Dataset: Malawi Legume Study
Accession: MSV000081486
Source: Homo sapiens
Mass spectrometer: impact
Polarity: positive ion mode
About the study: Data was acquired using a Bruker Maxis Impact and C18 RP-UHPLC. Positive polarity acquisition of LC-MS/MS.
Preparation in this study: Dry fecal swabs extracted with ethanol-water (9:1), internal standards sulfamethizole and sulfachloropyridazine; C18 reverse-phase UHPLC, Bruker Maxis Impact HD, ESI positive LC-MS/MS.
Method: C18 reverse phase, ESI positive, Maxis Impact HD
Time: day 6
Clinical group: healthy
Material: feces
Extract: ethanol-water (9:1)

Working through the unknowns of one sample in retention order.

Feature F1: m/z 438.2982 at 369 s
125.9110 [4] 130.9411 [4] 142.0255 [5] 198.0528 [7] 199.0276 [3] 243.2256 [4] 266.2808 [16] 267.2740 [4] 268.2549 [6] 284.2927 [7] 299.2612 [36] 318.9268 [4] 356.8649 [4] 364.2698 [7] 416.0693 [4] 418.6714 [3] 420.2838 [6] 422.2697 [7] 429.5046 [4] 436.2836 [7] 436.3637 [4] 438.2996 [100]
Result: Ion formula probably C21H45NO6P+.

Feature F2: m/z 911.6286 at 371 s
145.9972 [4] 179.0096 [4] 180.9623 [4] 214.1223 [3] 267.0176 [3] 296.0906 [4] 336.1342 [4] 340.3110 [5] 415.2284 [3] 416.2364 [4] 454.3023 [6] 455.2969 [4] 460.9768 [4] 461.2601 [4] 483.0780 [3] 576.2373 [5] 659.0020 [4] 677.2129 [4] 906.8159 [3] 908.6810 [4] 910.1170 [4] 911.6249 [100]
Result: Composition C45H92NaO16+; not identified further. Another ion of the same compound would help confirm this.

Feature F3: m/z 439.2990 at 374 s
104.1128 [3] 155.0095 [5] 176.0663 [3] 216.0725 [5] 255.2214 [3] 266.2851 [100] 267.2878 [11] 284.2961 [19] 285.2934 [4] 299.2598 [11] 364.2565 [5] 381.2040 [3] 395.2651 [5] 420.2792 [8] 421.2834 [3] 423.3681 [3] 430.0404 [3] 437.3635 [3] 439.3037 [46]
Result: Ion formula probably C21H45NO6P+. What was isolated is the M+1 isotope of that ion. Confidence 0.76.

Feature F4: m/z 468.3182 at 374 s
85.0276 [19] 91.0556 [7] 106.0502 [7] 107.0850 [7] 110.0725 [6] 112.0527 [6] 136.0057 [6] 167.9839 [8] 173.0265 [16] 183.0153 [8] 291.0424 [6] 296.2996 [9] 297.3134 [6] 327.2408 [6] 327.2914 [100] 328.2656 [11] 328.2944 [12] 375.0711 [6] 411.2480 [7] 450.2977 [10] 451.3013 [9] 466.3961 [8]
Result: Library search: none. No confident formula. By mass alone: 106.0502 C3H8NO3+.

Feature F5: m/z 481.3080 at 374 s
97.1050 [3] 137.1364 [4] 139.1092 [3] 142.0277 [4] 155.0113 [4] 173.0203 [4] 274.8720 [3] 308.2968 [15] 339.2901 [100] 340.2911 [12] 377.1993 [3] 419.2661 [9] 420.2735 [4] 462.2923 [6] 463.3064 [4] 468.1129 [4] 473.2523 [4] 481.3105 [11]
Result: Ion formula probably C23H47NO7P+. What was isolated is the M+1 isotope of that ion. Confidence 0.60.

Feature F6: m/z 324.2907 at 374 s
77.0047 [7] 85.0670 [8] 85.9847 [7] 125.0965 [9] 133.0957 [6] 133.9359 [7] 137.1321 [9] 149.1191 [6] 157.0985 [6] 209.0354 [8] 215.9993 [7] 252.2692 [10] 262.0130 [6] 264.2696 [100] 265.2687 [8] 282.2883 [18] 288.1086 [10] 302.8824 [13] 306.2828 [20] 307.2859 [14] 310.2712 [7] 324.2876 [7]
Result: Composition C20H38NO2+; not identified further. Confidence 0.99.
Fragment ions: 125.0965 = C8H13O+; 137.1321 = C10H17+; 252.2692 = C17H34N+ (C3H4O2 lost); 264.2696 = C18H34N+ (C2H4O2 lost); 324.2876 = precursor

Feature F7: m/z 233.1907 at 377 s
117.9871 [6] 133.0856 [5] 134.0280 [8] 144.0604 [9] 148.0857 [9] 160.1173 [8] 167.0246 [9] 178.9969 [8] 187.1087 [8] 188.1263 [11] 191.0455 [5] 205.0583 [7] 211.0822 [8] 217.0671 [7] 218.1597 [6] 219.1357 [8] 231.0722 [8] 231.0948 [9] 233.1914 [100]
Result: Ion formula probably C16H25O+. A better scan would help confirm this.

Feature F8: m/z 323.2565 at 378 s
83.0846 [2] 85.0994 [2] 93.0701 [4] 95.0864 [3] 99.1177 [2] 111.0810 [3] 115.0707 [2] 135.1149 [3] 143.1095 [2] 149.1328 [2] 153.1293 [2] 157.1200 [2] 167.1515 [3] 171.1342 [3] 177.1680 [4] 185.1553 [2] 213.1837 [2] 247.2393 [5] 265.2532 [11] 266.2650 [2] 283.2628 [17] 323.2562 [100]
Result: Ion formula probably C20H35O3+. A better scan would help confirm this. Confidence 0.84.
Structure candidates for C20H34O3 [M+H]+, most likely first: oxiren-2-yl (Z)-octadec-9-enoate, CCCCCCCCC=CCCCCCCCC(=O)OC1=CO1: 0.17; 3-[(E)-hexadec-1-enyl]oxolane-2,5-dione, CCCCCCCCCCCCCCC=CC1CC(=O)OC1=O: 0.08; none of these: 0.75
Fragment ions: 83.0846 = C6H11+; 93.0701 = C7H9+; 95.0864 = C7H11+; 99.1177 = C7H15+; 111.0810 = C7H11O+; 149.1328 = C11H17+; 213.1837 = C13H25O2+; 265.2532 = C18H33O+ (C2H2O2 lost); 323.2562 = precursor

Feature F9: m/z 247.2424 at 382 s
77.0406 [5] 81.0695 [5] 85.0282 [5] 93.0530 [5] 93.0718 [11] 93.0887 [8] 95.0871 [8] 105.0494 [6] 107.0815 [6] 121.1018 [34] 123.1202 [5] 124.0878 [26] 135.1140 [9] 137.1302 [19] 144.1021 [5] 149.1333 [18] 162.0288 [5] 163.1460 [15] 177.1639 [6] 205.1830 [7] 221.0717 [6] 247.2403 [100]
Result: Composition C18H31+; not identified further.

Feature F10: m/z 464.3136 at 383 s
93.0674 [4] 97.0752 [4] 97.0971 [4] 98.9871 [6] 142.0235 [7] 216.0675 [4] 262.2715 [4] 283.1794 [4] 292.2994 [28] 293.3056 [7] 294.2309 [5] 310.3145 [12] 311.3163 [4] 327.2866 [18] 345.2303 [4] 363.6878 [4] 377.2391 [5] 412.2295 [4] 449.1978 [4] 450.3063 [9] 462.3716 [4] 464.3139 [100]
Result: A weak lead: LPE O-18:2, C23H46NO6P, [M+H]+.

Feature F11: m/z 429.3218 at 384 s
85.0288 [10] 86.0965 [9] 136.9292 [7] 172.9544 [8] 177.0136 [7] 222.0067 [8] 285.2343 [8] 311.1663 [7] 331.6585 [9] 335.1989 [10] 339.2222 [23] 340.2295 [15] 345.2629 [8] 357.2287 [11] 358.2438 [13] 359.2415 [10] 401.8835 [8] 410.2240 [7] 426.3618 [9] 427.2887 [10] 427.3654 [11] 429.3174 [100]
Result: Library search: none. No confident formula. By mass alone: 86.0965 C5H12N+, 85.0288 C4H5O2+. Often a marker: 86.0965 (leucine or isoleucine immonium); isomers are possible.

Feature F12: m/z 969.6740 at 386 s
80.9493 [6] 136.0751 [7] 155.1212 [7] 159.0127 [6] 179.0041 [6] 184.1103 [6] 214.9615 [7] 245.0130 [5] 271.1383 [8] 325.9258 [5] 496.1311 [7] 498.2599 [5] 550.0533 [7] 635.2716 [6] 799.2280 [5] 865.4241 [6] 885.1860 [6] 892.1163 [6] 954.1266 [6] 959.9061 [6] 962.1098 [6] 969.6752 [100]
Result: Ion formula probably C48H98NaO17+. Another ion of the same compound would help confirm this.

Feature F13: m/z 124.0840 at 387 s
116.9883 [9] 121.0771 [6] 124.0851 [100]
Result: Ion formula probably C4H11N3Na+. A better scan would help confirm this.

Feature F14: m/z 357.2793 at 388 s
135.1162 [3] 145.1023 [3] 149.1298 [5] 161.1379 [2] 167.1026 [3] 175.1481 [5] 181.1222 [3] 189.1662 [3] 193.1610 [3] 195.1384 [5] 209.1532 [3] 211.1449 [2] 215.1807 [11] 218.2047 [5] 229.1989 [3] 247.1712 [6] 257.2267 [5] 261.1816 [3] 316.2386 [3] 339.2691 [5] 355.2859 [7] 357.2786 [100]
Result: Composition C24H37O2+; not identified further.

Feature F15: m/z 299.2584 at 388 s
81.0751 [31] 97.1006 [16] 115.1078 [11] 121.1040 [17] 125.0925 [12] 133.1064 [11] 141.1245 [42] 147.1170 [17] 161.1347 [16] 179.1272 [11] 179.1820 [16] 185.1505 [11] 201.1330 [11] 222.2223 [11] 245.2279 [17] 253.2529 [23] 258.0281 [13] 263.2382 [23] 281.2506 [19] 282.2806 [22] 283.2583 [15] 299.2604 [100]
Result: Composition C18H35O3+; not identified further. Some main peaks are unassigned, so the spectrum may be mixed.
